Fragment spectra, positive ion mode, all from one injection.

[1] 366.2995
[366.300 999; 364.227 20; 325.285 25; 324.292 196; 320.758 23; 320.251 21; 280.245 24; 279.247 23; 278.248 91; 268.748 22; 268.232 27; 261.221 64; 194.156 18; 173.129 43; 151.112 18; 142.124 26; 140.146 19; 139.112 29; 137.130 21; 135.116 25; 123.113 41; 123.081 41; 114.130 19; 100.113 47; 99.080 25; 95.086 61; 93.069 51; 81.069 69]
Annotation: Best ion formula, uncertain: C22H40NO3+. RT 10.3 min.

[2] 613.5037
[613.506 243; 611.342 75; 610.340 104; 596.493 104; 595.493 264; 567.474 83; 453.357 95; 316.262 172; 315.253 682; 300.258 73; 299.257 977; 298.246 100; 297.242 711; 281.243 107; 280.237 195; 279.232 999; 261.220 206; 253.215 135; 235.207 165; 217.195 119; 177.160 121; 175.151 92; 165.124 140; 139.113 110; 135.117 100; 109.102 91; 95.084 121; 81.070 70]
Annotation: Best ion formula, uncertain: C36H69O7+. RT 10.3 min.
Peak assignments: 81.070 = C6H9+ | 95.084 = C7H11+ | 217.195 = C16H25+ | 253.215 = C16H29O2+ | 261.220 = C18H29O+ | 279.232 = C18H31O2+ | 297.242 = C18H33O3+ | 299.257 = C18H35O3+ | 315.253 = C18H35O4+ | 453.357 = C27H49O5+ | 595.493 = C36H67O6+ | 613.506 = C36H69O7+ precursor

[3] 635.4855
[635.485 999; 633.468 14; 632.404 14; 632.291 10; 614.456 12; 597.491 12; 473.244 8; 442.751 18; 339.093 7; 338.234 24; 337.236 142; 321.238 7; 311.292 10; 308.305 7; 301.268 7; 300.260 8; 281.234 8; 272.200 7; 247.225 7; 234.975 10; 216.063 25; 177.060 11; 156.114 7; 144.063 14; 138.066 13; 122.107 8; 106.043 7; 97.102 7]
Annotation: Best ion formula, uncertain: C36H68NaO7+. Estimated probability 0.81. RT 10.4 min.
Peak assignments: 97.102 = C7H13+ | 216.063 = C9H12O6+• | 247.225 = C14H31O3+ | 311.292 = C20H39O2+ | 321.238 = C18H34NaO3+ | 337.236 = C20H33O4+ | 635.485 = C36H68NaO7+ precursor

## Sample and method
Species: Mus musculus
MS platform: Bruker impact HD (Q-TOF)
Preparation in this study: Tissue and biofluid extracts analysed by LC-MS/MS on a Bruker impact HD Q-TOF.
Run details: time: embryonic day 17.5
Study: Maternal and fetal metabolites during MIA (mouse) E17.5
Keywords: Microbiome, pregnancy, fetomaternal
MassIVE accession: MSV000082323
